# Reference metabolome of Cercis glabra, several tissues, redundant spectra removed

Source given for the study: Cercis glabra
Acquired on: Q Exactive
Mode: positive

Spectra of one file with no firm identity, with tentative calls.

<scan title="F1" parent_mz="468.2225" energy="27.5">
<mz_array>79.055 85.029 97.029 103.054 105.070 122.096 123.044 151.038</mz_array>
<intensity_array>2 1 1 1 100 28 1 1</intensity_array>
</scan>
Formula candidates: C23H34NO9+, score 0.87. Top candidate: [M+NH4]+ of C23H30O9. Low-mass fragments fit 122.096 C8H12N+, 105.070 C8H9+.

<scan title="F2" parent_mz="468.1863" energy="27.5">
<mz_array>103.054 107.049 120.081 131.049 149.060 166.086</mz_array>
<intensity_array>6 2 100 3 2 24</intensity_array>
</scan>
Formula candidates: C22H30NO10+, score 0.90. Top candidate: [M+NH4]+ of C22H26O10. Assuming C22H30NO10+: fragment formulas: 166.086 C9H12NO2+, 103.054 C8H7+.

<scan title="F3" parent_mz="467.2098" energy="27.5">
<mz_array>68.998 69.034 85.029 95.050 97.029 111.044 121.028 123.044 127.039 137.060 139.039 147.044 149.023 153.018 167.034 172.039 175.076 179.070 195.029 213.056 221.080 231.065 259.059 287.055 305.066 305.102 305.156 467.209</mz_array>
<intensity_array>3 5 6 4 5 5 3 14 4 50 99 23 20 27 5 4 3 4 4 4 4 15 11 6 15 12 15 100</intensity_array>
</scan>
Formula candidates: C24H35O7S+, score 0.78. Top candidate: [M+H]+ of C24H34O7S. Assuming C24H35O7S+: fragment formulas: 305.156 C18H25O2S+, 305.102 C16H17O6+, 305.066 C15H13O7+, 259.059 C14H11O5+, 231.065 C13H11O4+, 213.056 C13H9O3+, 195.029 C9H7O5+, 167.034 C8H7O4+, 153.018 C7H5O4+, 149.023 C8H5O3+, 147.044 C9H7O2+, 139.039 C7H7O3+, 137.060 C8H9O2+, 127.039 C6H7O3+, 123.044 C7H7O2+, 111.044 C6H7O2+, 97.029 C5H5O2+, 95.050 C6H7O+, 85.029 C4H5O2+, 69.034 C4H5O+. Neutral losses: C6H10O5 to 305.156.

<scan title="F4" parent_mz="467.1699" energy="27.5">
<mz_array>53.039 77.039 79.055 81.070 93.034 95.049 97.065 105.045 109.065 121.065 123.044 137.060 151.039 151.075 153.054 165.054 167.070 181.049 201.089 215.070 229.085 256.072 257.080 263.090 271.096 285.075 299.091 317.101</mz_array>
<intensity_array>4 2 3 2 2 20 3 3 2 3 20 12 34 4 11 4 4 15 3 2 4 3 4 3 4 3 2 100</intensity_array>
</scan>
Formula candidates: C26H27O8+, score 0.90. Assuming C26H27O8+: fragment formulas: 317.101 C17H17O6+, 257.080 C15H13O4+, 181.049 C9H9O4+, 165.054 C9H9O3+, 153.054 C8H9O3+, 151.075 C9H11O2+, 151.039 C8H7O3+, 137.060 C8H9O2+, 123.044 C7H7O2+, 95.049 C6H7O+, 53.039 C4H5+.

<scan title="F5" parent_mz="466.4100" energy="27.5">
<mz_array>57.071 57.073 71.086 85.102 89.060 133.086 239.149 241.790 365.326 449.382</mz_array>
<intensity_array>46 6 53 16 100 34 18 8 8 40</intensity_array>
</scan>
Tentatively CCCCCCCCCCCCCCCOCCOCCOCCOCCOCCO or a related isomer (C25H52O6, [M+NH4]+). Class: Organooxygen compounds.
Possible structures for C25H52O6 [M+NH4]+ (probability): CCCCCCCCCCCCCCCOCCOCCOCCOCCOCCO: 0.56; not listed: 0.44
Annotated peaks: m/z 57.071 C4H9+; m/z 71.086 C5H11+; m/z 85.102 C6H13+; m/z 239.149 C10H23O6+

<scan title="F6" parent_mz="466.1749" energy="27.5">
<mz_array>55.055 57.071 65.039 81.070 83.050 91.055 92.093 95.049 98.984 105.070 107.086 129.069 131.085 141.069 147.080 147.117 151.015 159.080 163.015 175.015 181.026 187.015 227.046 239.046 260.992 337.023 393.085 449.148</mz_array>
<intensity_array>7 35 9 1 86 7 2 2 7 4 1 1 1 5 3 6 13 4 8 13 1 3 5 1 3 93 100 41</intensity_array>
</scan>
Formula candidates: C19H34NO8P2+, score 0.16. Neutral losses: NH3 to 449.148. Low-mass fragments fit 147.117 C11H15+, 141.069 C11H9+, 91.055 C7H7+, 83.050 C5H7O+, 65.039 C5H5+, 57.071 C4H9+, 55.055 C4H7+.

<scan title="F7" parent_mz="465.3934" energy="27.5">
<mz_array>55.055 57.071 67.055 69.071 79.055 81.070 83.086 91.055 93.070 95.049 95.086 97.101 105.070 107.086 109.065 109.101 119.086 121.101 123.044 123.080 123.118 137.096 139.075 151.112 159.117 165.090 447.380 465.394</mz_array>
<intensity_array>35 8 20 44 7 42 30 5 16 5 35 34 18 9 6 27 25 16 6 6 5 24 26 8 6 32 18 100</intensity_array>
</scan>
C29H53O4+; most likely C29H52O4 as [M+H]+. No structure assigned.
Possible structures for C29H52O4 [M+H]+ (probability): CC1=C(C)C(O)(C(C)O)C2(CCC(C)(CCCC(C)CCCC(C)CCCC(C)C)O2)C1=O (in silico): 0.11; not listed: 0.89
Annotated peaks: m/z 55.055 C4H7+; m/z 57.071 C4H9+; m/z 67.055 C5H7+; m/z 69.071 C5H9+; m/z 79.055 C6H7+; m/z 81.070 C6H9+; m/z 83.086 C6H11+; m/z 91.055 C7H7+; m/z 93.070 C7H9+; m/z 95.049 C6H7O+; m/z 95.086 C7H11+; m/z 97.101 C7H13+; m/z 105.070 C8H9+; m/z 107.086 C8H11+; m/z 109.065 C7H9O+; m/z 109.101 C8H13+; m/z 119.086 C9H11+; m/z 121.101 C9H13+; m/z 123.044 C7H7O2+; m/z 123.080 C8H11O+; m/z 123.118 C9H15+; m/z 137.096 C9H13O+; m/z 139.075 C8H11O2+; m/z 151.112 C10H15O+; m/z 159.117 C12H15+; m/z 165.090 C10H13O2+; m/z 465.394 C29H53O4+ precursor

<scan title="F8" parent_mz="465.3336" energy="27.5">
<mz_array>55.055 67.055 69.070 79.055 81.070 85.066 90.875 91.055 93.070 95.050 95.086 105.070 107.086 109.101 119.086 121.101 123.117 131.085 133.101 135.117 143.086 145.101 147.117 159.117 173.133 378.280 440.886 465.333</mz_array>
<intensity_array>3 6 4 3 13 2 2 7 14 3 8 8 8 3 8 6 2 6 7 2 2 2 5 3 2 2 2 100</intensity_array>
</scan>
C29H46NaO3+; most likely C29H46O3 as [M+Na]+. No structure assigned.
Annotated peaks: m/z 55.055 C4H7+; m/z 67.055 C5H7+; m/z 69.070 C5H9+; m/z 79.055 C6H7+; m/z 81.070 C6H9+; m/z 85.066 C5H9O+; m/z 91.055 C7H7+; m/z 93.070 C7H9+; m/z 95.050 C6H7O+; m/z 95.086 C7H11+; m/z 105.070 C8H9+; m/z 107.086 C8H11+; m/z 109.101 C8H13+; m/z 119.086 C9H11+; m/z 121.101 C9H13+; m/z 123.117 C9H15+; m/z 131.085 C10H11+; m/z 133.101 C10H13+; m/z 135.117 C10H15+; m/z 143.086 C11H11+; m/z 145.101 C11H13+; m/z 147.117 C11H15+; m/z 159.117 C12H15+; m/z 173.133 C13H17+; m/z 465.333 C29H46NaO3+ precursor

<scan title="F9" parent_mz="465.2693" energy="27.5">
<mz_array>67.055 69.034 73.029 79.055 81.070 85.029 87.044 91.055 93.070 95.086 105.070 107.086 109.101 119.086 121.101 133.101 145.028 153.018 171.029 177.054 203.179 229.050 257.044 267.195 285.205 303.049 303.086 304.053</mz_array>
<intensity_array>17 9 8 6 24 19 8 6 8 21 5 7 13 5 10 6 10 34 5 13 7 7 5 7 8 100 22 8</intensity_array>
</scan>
Low-mass fragments fit 133.101 C10H13+, 121.101 C9H13+, 119.086 C9H11+, 109.101 C8H13+, 107.086 C8H11+, 95.086 C7H11+, 93.070 C7H9+, 91.055 C7H7+, 87.044 C4H7O2+, 85.029 C4H5O2+, 81.070 C6H9+, 79.055 C6H7+, 73.029 C3H5O2+, 69.034 C4H5O+, 67.055 C5H7+.

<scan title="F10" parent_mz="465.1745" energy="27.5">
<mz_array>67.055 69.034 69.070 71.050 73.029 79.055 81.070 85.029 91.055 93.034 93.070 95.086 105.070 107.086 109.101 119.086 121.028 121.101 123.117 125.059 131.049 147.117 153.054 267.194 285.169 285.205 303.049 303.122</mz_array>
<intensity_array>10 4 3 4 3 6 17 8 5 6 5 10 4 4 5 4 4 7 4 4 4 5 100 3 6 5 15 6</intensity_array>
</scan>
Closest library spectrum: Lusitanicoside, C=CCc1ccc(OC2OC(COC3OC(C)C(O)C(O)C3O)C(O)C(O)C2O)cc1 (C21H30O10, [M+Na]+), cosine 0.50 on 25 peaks; too weak to name it. Formula candidates: C23H29O10+, score 0.82; C17H30N4O9P+, score 0.08. Top candidate: [M+H]+ of C23H28O10. Assuming C23H29O10+: peaks explained: 303.122 C17H19O5+, 303.049 C15H11O7+, 285.169 C15H25O5+, 153.054 C8H9O3+, 147.117 C11H15+, 125.059 C7H9O2+, 121.101 C9H13+, 109.101 C8H13+, 105.070 C8H9+, 95.086 C7H11+, 93.070 C7H9+, 93.034 C6H5O+, 91.055 C7H7+, 85.029 C4H5O2+, 81.070 C6H9+, 79.055 C6H7+, 71.050 C4H7O+, 67.055 C5H7+.

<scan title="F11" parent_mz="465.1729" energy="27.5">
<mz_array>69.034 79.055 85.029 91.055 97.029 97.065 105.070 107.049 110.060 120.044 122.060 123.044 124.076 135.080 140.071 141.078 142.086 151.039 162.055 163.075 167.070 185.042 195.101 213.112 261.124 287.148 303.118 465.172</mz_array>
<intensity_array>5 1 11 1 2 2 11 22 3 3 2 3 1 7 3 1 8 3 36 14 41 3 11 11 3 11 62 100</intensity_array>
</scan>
Low-mass fragments fit 142.086 C7H12NO2+, 135.080 C9H11O+, 107.049 C7H7O+, 105.070 C8H9+, 85.029 C4H5O2+, 69.034 C4H5O+.

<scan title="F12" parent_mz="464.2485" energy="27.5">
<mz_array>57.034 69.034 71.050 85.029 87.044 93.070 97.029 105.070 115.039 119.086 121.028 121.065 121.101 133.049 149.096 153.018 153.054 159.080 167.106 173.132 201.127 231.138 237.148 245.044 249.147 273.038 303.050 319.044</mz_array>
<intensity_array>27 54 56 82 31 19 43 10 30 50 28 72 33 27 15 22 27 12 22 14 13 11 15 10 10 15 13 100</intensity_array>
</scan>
C21H38NO10+; most likely C21H34O10 as [M+NH4]+. No structure assigned.
Annotated peaks: m/z 57.034 C3H5O+; m/z 69.034 C4H5O+; m/z 71.050 C4H7O+; m/z 85.029 C4H5O2+; m/z 87.044 C4H7O2+; m/z 93.070 C7H9+; m/z 97.029 C5H5O2+; m/z 105.070 C8H9+; m/z 115.039 C5H7O3+; m/z 119.086 C9H11+; m/z 121.028 C7H5O2+; m/z 121.065 C8H9O+; m/z 121.101 C9H13+; m/z 133.049 C5H9O4+; m/z 149.096 C10H13O+; m/z 153.018 C7H5O4+; m/z 153.054 C8H9O3+; m/z 159.080 C11H11O+; m/z 167.106 C10H15O2+; m/z 173.132 C13H17+; m/z 201.127 C14H17O+; m/z 231.138 C15H19O2+; m/z 237.148 C14H21O3+; m/z 245.044 C13H9O5+

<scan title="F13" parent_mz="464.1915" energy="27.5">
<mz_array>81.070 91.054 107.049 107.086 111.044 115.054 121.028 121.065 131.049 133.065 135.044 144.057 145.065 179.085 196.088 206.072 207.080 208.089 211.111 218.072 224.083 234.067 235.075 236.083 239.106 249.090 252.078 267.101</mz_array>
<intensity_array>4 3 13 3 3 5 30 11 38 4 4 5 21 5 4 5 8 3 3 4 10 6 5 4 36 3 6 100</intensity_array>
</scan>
C23H30NO9+; most likely C23H26O9 as [M+NH4]+. No structure assigned.
Annotated peaks: m/z 107.049 C7H7O+; m/z 115.054 C9H7+; m/z 121.028 C7H5O2+; m/z 121.065 C8H9O+; m/z 131.049 C9H7O+; m/z 145.065 C10H9O+; m/z 179.085 C14H11+; m/z 207.080 C15H11O+; m/z 224.083 C15H12O2+•; m/z 235.075 C16H11O2+; m/z 239.106 C16H15O2+; m/z 267.101 C17H15O3+

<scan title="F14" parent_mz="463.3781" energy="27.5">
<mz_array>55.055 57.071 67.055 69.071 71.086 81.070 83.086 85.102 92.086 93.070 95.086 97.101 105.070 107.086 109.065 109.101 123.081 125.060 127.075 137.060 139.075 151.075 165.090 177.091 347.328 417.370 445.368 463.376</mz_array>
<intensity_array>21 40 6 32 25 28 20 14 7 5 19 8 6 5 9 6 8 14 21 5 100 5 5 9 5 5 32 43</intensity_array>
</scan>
C29H51O4+; most likely C29H50O4 as [M+H]+. No structure assigned.
Possible structures for C29H50O4 [M+H]+ (probability): CC1=C(CCC(C)(O)CCCC(C)CCCC(C)CCCC(C)C)C(=O)C2(C)OC2(C)C1=O: 0.08; CC1=C2CCC(C)(CCCC(C)CCCC(C)CCCC(C)C)OC23OC3(C)C(C)(O)C1=O: 0.06; CC1=C(C)C(=O)C2(CCC(C)(O)CCCC(C)CCCC(C)CCCC(C)C)OC2(C)C1=O: 0.05; Alpha-Tocospiro A, CC(=O)C1(O)C(C)=C(C)C(=O)C12CCC(C)(CCCC(C)CCCC(C)CCCC(C)C)O2: 0.04; not listed: 0.77
Annotated peaks: m/z 55.055 C4H7+; m/z 57.071 C4H9+; m/z 67.055 C5H7+; m/z 69.071 C5H9+; m/z 71.086 C5H11+; m/z 81.070 C6H9+; m/z 83.086 C6H11+; m/z 85.102 C6H13+; m/z 93.070 C7H9+; m/z 95.086 C7H11+; m/z 97.101 C7H13+; m/z 105.070 C8H9+; m/z 107.086 C8H11+; m/z 109.065 C7H9O+; m/z 109.101 C8H13+; m/z 123.081 C8H11O+; m/z 125.060 C7H9O2+; m/z 127.075 C7H11O2+; m/z 137.060 C8H9O2+; m/z 139.075 C8H11O2+; m/z 151.075 C9H11O2+; m/z 165.090 C10H13O2+; m/z 177.091 C11H13O2+; m/z 445.368 C29H49O3+ loss of H2O; m/z 463.376 C29H51O4+ precursor

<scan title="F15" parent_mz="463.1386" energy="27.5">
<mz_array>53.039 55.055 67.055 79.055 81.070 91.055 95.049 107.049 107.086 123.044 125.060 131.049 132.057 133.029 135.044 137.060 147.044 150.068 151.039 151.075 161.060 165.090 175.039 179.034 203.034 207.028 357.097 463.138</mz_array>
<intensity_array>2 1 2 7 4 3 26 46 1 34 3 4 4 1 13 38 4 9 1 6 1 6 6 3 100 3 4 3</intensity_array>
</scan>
Ion formula probably C26H23O8+.
Annotated peaks: m/z 79.055 C6H7+; m/z 81.070 C6H9+; m/z 95.049 C6H7O+; m/z 107.049 C7H7O+; m/z 123.044 C7H7O2+; m/z 135.044 C8H7O2+; m/z 137.060 C8H9O2+; m/z 151.075 C9H11O2+; m/z 165.090 C10H13O2+; m/z 175.039 C10H7O3+; m/z 203.034 C11H7O4+; m/z 463.138 C26H23O8+ precursor

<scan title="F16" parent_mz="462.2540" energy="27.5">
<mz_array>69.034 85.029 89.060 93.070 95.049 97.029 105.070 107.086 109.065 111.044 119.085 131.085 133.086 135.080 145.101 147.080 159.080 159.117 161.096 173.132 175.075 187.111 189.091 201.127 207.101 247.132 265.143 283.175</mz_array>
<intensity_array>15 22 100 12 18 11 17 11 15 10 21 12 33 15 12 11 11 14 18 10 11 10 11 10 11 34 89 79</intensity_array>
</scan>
Low-mass fragments fit 173.132 C13H17+, 159.117 C12H15+, 145.101 C11H13+, 131.085 C10H11+, 119.085 C9H11+, 111.044 C6H7O2+, 109.065 C7H9O+, 107.086 C8H11+, 105.070 C8H9+, 97.029 C5H5O2+, 95.049 C6H7O+, 93.070 C7H9+, 89.060 C4H9O2+, 85.029 C4H5O2+, 69.034 C4H5O+.

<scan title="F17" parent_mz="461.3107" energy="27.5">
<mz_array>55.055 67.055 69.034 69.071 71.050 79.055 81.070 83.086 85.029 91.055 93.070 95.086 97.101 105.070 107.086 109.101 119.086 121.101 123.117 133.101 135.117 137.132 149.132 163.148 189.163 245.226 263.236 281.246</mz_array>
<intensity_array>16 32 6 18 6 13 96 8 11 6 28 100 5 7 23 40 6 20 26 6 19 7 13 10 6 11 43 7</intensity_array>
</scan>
Ion formula probably C24H45O8+.
Annotated peaks: m/z 55.055 C4H7+; m/z 67.055 C5H7+; m/z 69.034 C4H5O+; m/z 69.071 C5H9+; m/z 71.050 C4H7O+; m/z 79.055 C6H7+; m/z 81.070 C6H9+; m/z 83.086 C6H11+; m/z 85.029 C4H5O2+; m/z 91.055 C7H7+; m/z 93.070 C7H9+; m/z 95.086 C7H11+; m/z 97.101 C7H13+; m/z 105.070 C8H9+; m/z 107.086 C8H11+; m/z 109.101 C8H13+; m/z 119.086 C9H11+; m/z 121.101 C9H13+; m/z 123.117 C9H15+; m/z 133.101 C10H13+; m/z 135.117 C10H15+; m/z 137.132 C10H17+; m/z 149.132 C11H17+; m/z 163.148 C12H19+; m/z 189.163 C14H21+; m/z 245.226 C18H29+; m/z 263.236 C18H31O+

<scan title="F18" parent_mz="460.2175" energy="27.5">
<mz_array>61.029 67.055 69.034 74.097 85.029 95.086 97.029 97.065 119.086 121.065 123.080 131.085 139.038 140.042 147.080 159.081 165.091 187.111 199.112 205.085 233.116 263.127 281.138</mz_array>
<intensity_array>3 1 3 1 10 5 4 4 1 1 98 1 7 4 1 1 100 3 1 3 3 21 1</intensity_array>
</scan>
Ion formula probably C21H34NO10+.
Annotated peaks: m/z 85.029 C4H5O2+; m/z 95.086 C7H11+; m/z 123.080 C8H11O+; m/z 139.038 C7H7O3+; m/z 165.091 C10H13O2+; m/z 263.127 C15H19O4+

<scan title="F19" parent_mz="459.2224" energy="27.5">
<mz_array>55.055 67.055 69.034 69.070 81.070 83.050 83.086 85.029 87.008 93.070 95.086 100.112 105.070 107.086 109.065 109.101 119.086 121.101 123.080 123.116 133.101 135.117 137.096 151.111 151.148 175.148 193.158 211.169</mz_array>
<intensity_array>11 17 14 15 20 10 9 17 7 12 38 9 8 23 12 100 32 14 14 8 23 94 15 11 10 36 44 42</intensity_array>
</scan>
Tentatively CC1=CC(=O)CC(C)(C)C1CCC(C)OC1OC(COC(=O)CC(=O)O)C(O)C(O)C1O or a related isomer (C22H34O10, [M+H]+). Class: Fatty Acyls.
Possible structures for C22H34O10 [M+H]+ (probability): CC1=CC(=O)CC(C)(C)C1CCC(C)OC1OC(COC(=O)CC(=O)O)C(O)C(O)C1O: 0.67; not listed: 0.33
Annotated peaks: m/z 55.055 C4H7+; m/z 67.055 C5H7+; m/z 69.034 C4H5O+; m/z 69.070 C5H9+; m/z 81.070 C6H9+; m/z 83.050 C5H7O+; m/z 83.086 C6H11+; m/z 85.029 C4H5O2+; m/z 87.008 C3H3O3+; m/z 93.070 C7H9+; m/z 95.086 C7H11+; m/z 105.070 C8H9+; m/z 107.086 C8H11+; m/z 109.065 C7H9O+; m/z 109.101 C8H13+; m/z 119.086 C9H11+; m/z 121.101 C9H13+; m/z 123.080 C8H11O+; m/z 123.116 C9H15+; m/z 133.101 C10H13+; m/z 135.117 C10H15+; m/z 137.096 C9H13O+; m/z 151.111 C10H15O+; m/z 151.148 C11H19+; m/z 175.148 C13H19+; m/z 193.158 C13H21O+; m/z 211.169 C13H23O2+
